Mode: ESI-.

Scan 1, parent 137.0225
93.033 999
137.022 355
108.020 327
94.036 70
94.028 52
Losses from the precursor: CO2 to 93.033. RT = 10.1 min Energy setting: 30.

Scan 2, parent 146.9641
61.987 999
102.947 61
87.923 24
Reads as inorganic or metal-containing ion. This scan alone may not settle the call. Estimated probability 0.78. RT = 10.2 min Energy setting: 30.

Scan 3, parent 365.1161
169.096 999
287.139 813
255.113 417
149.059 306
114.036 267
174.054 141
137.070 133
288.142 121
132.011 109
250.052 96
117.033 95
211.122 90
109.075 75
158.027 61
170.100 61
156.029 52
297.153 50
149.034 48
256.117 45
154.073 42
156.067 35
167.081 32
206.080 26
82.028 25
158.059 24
Tentatively COC(=O)C(NC(=O)Cc1ccccc1)C1NC(C(=O)O)C(C)(C)S1 (C17H22N2O5S, [M-H]-). Likely class: Carboxylic acids and derivatives. Estimated probability 0.52. RT = 10.2 min Energy setting: 30.
Peak formulas, by exact mass: 109.075 = C6H9N2- | 132.011 = C4H6NO2S- | 149.059 = C9H9O2- | 156.029 = C6H6NO4- | 158.027 = C6H8NO2S- | 169.096 = C8H13N2O2- (loss of C9H8O3S) | 174.054 = C10H8NO2- (loss of C7H13NO3S) | 211.122 = C14H15N2- (loss of C3H6O5S) | 250.052 = C12H12NO3S- (loss of C5H9NO2) | 255.113 = C15H15N2O2- (loss of C2H6O3S) | 287.139 = C16H19N2O3- (loss of CH2O2S)
Candidates for C17H22N2O5S [M-H]-, with the chance of each: COC(=O)C(NC(=O)Cc1ccccc1)C1NC(C(=O)O)C(C)(C)S1: 0.52 | COC(=O)C(=CNC(C(=O)O)C(C)(C)S)NC(=O)Cc1ccccc1: 0.06 | not listed: 0.42

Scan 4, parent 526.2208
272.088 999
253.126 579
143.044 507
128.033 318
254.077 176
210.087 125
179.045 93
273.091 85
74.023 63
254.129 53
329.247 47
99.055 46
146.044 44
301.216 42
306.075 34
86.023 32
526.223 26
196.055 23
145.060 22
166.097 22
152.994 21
Ion formula probably C24H36N3O8S-. Likely class: Carboxylic acids and derivatives. Estimated probability 0.88. RT = 10.2 min Energy setting: 30.
Peak formulas, by exact mass: 143.044 = C5H7N2O3- | 146.044 = C5H8NO4- | 179.045 = C8H7N2O3- | 210.087 = C9H12N3O3- | 253.126 = C14H21O2S- | 254.077 = C10H12N3O5- | 272.088 = C10H14N3O6- | 301.216 = C20H29O2- | 329.247 = C22H33O2- (loss of C2H3N3O6S) | 526.223 = precursor

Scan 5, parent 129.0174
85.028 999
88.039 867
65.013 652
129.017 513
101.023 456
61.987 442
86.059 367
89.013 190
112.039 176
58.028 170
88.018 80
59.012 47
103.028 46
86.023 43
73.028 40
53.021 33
Losses from the precursor: CO to 101.023, CO2 to 85.028. The spectrum may be mixed. RT = 10.2 min Energy setting: 30.

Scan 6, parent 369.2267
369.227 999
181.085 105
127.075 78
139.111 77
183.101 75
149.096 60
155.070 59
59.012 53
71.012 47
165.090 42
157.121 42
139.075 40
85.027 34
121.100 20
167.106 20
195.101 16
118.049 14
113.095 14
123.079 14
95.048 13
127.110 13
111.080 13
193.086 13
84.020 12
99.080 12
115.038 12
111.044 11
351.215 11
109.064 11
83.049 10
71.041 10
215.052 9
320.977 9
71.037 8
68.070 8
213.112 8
Likely formula C20H34O6 ([M-H]-, ion C20H33O6-). RT = 10.3 min Energy setting: 30.

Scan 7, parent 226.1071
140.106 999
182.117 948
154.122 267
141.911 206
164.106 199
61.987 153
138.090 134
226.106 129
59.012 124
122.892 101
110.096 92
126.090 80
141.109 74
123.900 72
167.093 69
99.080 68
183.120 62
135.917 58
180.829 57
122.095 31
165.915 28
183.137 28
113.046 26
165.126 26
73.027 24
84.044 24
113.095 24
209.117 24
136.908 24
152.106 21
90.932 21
Losses from the precursor: CO2 to 182.117, C3H2O3 to 140.106. RT = 10.3 min Energy setting: 30.

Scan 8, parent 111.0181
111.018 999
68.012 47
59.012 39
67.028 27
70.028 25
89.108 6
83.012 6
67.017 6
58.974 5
Losses from the precursor: HNCO to 68.012, CO2 to 67.028. RT = 10.5 min Energy setting: 30.

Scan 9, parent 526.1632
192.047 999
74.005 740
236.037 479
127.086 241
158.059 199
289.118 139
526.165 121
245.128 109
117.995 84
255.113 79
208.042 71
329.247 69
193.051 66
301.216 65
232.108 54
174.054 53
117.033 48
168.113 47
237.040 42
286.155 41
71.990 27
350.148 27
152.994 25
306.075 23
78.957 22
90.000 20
Likely formula C26H29N3O7S ([M-H]-, ion C26H28N3O7S-). Estimated probability 0.75. RT = 10.5 min Energy setting: 30.
Peak formulas, by exact mass: 158.059 = C10H8NO- | 168.113 = C8H14N3O- | 174.054 = C10H8NO2- | 192.047 = C10H10NOS- | 208.042 = C10H10NO2S- | 232.108 = C12H14N3O2- | 236.037 = C11H10NO3S- | 245.128 = C14H17N2O2- | 255.113 = C15H15N2O2- | 286.155 = C16H20N3O2- | 289.118 = C15H17N2O4- | 526.165 = precursor

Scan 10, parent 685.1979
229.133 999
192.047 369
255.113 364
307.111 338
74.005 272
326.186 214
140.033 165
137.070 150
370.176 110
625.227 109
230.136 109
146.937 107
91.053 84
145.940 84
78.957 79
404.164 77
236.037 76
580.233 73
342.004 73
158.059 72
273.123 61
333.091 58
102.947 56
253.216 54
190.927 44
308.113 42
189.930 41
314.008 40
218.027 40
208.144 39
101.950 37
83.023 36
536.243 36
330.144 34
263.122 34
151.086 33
Tentatively CC1(C)SC(C(NC(=O)Cc2ccccc2)C(=O)N2C(C(NC(=O)Cc3ccccc3)C(=O)O)SC(C)(C)C2C(=O)O)NC1C(=O)O or a related isomer (C32H38N4O9S2, [M-H]-). Estimated probability 0.51. RT = 10.5 min Energy setting: 30.
Peak formulas, by exact mass: 158.059 = C10H8NO- | 192.047 = C10H10NOS- | 229.133 = C14H17N2O- | 253.216 = C16H29O2- | 255.113 = C15H15N2O2- | 333.091 = C24H13O2- | 370.176 = C20H24N3O4-
Candidates for C32H38N4O9S2 [M-H]-, with the chance of each: CC1(C)SC(C(NC(=O)Cc2ccccc2)C(=O)N2C(C(NC(=O)Cc3ccccc3)C(=O)O)SC(C)(C)C2C(=O)O)NC1C(=O)O: 0.30 | CC1(C)SC(C(NC(=O)Cc2ccccc2)C(=O)O)NC1C(=O)N1C(C(NC(=O)Cc2ccccc2)C(=O)O)SC(C)(C)C1C(=O)O: 0.28 | not listed: 0.42

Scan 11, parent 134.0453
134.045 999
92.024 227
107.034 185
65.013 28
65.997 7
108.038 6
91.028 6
Losses from the precursor: HCN to 107.034. RT = 10.6 min Energy setting: 30.

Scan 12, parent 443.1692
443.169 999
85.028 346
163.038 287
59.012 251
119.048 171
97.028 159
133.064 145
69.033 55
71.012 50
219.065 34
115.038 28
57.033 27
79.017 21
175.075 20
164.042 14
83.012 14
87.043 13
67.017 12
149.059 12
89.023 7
Ion formula C24H27O8-; adduct and structure open. This ion alone may not settle the call. RT = 10.7 min Energy setting: 30.

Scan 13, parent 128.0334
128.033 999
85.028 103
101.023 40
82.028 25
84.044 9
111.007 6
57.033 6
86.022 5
Losses from the precursor: HCN to 101.023, HNCO to 85.028, CH2O2 to 82.028. RT = 10.7 min Energy setting: 30.

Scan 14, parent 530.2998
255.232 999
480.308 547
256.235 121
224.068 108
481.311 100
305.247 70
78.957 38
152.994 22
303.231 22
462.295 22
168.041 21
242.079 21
Likely the lipid LPC 16:0 (C24H50NO7P, [M+Cl]-). Estimated probability 0.85. RT = 10.8 min Energy setting: 30.
Peak formulas, by exact mass: 255.232 = C16H31O2-

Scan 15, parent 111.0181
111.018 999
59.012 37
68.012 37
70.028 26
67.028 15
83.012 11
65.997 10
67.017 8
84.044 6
Losses from the precursor: HNCO to 68.012, CO2 to 67.028, CH3NO to 65.997. RT = 10.9 min Energy setting: 30.

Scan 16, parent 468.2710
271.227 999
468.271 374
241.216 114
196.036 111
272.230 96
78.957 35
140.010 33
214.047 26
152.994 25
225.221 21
Tentatively CCCCCCCCCCCCCCCC(=O)OCC(COP(=O)(O)OCCN)OO or a related isomer (C21H44NO8P, [M-H]-). Estimated probability 0.52. RT = 10.9 min Energy setting: 30.
Peak formulas, by exact mass: 196.036 = C5H11NO5P- | 241.216 = C15H29O2- | 271.227 = C16H31O3- (loss of C5H12NO5P) | 468.271 = precursor

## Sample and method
Source: Homo sapiens
Treatment: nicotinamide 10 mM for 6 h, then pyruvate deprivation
Strain: RKO
Material: colorectal cancer cells
Genotype: SIRT3 knockdown (shSIRT3)
Time: 72 h pyruvate deprivation
Method: negative mode, HSS T3 reversed phase
Project: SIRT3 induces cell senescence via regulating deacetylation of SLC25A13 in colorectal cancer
